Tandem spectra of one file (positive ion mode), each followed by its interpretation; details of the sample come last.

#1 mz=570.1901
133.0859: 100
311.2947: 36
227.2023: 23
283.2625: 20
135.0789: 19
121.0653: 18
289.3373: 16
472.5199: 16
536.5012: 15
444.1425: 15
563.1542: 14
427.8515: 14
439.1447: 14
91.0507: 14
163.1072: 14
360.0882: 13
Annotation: Fragments with one fitting formula: 163.1072 C6H15N2O3+, 133.0859 C6H13O3+, 121.0653 C8H9O+. Formula: undetermined. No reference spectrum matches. Retention 1882 s.

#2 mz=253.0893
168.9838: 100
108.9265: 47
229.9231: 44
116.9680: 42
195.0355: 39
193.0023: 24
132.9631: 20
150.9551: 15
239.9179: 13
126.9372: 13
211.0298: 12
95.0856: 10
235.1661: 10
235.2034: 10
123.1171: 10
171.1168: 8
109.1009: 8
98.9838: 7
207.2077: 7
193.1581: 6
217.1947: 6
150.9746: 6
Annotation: Fragments with one fitting formula: 171.1168 C13H15+, 123.1171 C9H15+, 109.1009 C8H13+, 95.0856 C7H11+. Formula: undetermined. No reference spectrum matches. Retention 1884 s.

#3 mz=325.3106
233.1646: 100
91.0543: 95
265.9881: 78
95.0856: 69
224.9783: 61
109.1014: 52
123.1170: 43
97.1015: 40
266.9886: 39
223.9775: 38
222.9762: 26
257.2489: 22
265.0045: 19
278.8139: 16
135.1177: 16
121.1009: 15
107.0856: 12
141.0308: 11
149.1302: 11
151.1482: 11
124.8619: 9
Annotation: Losses from the precursor: C5H8 to 257.2489. Fragments with one fitting formula: 123.1170 C9H15+, 109.1014 C8H13+, 97.1015 C7H13+, 95.0856 C7H11+, 91.0543 C7H7+. Formula: undetermined. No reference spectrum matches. Retention 1907 s.

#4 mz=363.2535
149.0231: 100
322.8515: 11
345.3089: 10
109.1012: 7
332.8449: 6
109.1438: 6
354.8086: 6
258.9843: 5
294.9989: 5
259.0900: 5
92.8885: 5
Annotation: Fragments with one fitting formula: 109.1012 C8H13+. Formula candidates: C22H35O4+, score 0.13. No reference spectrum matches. Retention 1908 s.

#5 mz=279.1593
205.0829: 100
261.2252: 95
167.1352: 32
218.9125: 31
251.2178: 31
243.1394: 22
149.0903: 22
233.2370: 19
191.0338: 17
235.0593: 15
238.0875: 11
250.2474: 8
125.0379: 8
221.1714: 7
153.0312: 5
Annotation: The ion is C16H23O4+. A better scan would help confirm this. Much of the strong signal is not assigned to this ion. Retention 1914 s.

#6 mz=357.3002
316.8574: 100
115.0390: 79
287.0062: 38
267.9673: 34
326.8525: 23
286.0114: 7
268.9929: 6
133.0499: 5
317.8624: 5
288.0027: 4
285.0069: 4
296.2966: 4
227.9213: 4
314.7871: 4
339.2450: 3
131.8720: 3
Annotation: Assigned ions: 133.0499 C5H9O4+, 115.0390 C5H7O3+. Tentative composition C21H41O4+. Retention 1914 s.

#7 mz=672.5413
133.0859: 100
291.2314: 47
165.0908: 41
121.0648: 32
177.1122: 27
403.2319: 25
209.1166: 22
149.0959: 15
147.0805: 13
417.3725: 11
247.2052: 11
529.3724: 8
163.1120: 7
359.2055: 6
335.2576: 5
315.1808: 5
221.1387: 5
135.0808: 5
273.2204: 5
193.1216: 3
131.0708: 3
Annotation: Formula candidates: C38H74NO8+, score 0.87. Top candidate: [M+H]+ of C38H73NO8. Under C38H74NO8+: fragments: 291.2314 C19H31O2+, 165.0908 C10H13O2+, 121.0648 C8H9O+. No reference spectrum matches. Retention 1917 s.

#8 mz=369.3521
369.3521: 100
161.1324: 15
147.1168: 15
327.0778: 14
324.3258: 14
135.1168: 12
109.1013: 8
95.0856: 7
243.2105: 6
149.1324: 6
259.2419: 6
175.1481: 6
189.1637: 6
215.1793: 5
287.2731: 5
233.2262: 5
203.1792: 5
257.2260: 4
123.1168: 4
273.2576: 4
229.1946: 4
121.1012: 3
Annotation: Assigned ions: 161.1324 C12H17+, 147.1168 C11H15+, 135.1168 C10H15+. [M+H-H2O]+ of C27H46O; a weak lead is Cholesterol, CC(C)CCCC(C)C1CCC2C3CC=C4CC(O)CCC4(C)C3CCC12C or something close to it. Class: Steroids and steroid derivatives. Retention 1921 s.
Chance of each structure: 0.04 5-beta-cholestan-3-beta,6-beta-diol, CC(C)CCCC(C)C1CCC2C3CC(O)C4CC(O)CCC4(C)C3CCC12C as [M+H-2H2O]+ | 0.03 Cholesterol, CC(C)CCCC(C)C1CCC2C3CC=C4CC(O)CCC4(C)C3CCC12C as [M+H-H2O]+ | 0.03 CCCCCCC(C)C1CCC2C3CC=C4CC(O)CCC4(C)C3CCC12C as [M+H-H2O]+ | 0.90 other

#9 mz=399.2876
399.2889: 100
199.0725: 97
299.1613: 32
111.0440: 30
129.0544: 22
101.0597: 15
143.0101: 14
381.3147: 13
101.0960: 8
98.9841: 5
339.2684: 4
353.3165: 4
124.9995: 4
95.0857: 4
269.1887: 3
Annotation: Fragments with one fitting formula: 129.0544 C6H9O3+, 111.0440 C6H7O2+, 101.0960 C6H13O+, 101.0597 C5H9O2+. Formula candidates: C24H40NaO3+, score 0.37. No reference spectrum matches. Retention 1925 s.

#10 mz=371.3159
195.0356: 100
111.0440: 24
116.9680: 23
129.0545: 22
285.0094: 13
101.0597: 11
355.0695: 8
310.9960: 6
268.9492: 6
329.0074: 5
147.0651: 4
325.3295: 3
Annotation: Fragment formulas: 129.0545 C6H9O3+, 111.0440 C6H7O2+, 101.0597 C5H9O2+. The ion is C22H43O4+. Much of the strong signal is not assigned to this ion. Retention 1930 s.

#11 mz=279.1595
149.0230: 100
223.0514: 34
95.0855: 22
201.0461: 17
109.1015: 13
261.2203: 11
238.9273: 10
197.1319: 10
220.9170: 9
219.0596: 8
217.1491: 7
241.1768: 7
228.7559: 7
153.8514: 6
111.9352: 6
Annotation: Main product ions: 197.1319 C15H17+, 149.0230 C8H5O3+, 109.1015 C8H13+, 95.0855 C7H11+. Likely formula C16H22O4 ([M+H]+, ion C16H23O4+). Class: Benzene and substituted derivatives. Retention 1982 s.
Chance of each structure for C16H22O4 [M+H]+: 0.13 Dibutyl phthalate, CCCCOC(=O)c1ccccc1C(=O)OCCCC | 0.03 Diisobutyl phthalate, CC(C)COC(=O)c1ccccc1C(=O)OCC(C)C | 0.84 other

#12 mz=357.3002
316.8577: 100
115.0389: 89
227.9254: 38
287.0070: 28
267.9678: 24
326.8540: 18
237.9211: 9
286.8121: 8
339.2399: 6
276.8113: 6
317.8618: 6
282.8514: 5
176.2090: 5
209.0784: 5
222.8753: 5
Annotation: Tentative composition C21H41O4+. Much of the strong signal is not assigned to this ion. Retention 1983 s.

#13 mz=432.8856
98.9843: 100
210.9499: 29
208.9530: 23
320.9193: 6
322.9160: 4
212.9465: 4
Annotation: Reads as inorganic or metal-containing ion. Retention 1984 s.

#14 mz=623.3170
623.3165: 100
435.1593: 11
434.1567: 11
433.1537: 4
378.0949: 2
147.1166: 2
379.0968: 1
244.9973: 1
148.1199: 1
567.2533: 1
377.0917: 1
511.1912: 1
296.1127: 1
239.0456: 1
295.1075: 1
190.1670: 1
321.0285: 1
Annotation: Tentative composition C33H51O7P2+. The selected precursor is its M+2 isotope peak. Retention 1988 s.

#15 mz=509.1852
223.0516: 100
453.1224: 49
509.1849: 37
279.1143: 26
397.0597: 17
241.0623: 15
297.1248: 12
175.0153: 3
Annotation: Reads as metal adduct ion. Retention 1996 s.

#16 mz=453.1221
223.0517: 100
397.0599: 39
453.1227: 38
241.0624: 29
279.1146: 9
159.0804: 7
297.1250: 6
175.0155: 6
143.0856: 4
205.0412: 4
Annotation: Losses from the precursor: C4H8 to 397.0599. Formula candidates: C21H27O7P2+, score 0.21. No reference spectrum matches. Retention 2006 s.

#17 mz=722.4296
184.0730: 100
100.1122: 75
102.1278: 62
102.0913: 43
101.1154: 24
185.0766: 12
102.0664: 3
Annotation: Fragments with one fitting formula: 102.1278 C6H16N+, 102.0913 C5H12NO+, 100.1122 C6H14N+. Formula: undetermined. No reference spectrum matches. Retention 2014 s.

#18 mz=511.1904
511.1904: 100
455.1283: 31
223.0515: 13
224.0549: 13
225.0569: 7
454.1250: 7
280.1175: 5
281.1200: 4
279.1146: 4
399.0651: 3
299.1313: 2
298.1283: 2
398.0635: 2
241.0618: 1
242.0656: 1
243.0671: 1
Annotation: Losses from the precursor: C4H8 to 455.1283. Formula candidates: C27H31N2O6S+, score 0.32. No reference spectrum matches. Retention 2016 s.

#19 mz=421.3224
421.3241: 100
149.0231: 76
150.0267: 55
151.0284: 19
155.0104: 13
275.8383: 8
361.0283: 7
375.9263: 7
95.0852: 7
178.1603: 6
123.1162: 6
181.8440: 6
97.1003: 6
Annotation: Tentative composition C26H43O4+. The selected precursor is its M+2 isotope peak. Retention 2040 s.

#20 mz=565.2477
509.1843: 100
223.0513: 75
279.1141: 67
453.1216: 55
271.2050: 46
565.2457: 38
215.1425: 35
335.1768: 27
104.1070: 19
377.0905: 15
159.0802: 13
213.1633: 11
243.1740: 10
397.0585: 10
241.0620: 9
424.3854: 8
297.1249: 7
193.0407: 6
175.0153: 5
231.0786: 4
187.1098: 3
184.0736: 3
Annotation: Losses from the precursor: C4H8 to 509.1843. Peaks explained: 509.1843 C25H35O7P2+, 223.0513 C11H12O3P+. Tentative composition C29H43O7P2+. Retention 2056 s.

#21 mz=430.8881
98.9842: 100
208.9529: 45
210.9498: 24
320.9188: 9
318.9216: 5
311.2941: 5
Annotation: Reads as inorganic or metal-containing ion. Retention 2087 s.

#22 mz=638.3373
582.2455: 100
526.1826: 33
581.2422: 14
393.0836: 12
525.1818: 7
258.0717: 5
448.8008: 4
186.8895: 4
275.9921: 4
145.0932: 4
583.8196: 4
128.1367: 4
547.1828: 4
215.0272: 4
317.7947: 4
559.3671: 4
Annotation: Tentative composition C33H54NO7P2+. Another ion of the same compound would help confirm this. Much of the strong signal is not assigned to this ion. Retention 2093 s.

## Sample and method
Organism or sample type: Homo sapiens
Instrument: LTQ Orbitrap Velos
Preparation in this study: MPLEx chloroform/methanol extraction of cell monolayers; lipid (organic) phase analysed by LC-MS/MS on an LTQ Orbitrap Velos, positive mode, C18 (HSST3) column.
Time: 0 h
Extract: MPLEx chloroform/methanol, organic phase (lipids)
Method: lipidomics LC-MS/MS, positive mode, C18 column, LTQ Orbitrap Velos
Treatment: pandemic H1N1 influenza virus (Cal04)
Material: cultured lung cells, lipid extract
Strain: Calu-3
Data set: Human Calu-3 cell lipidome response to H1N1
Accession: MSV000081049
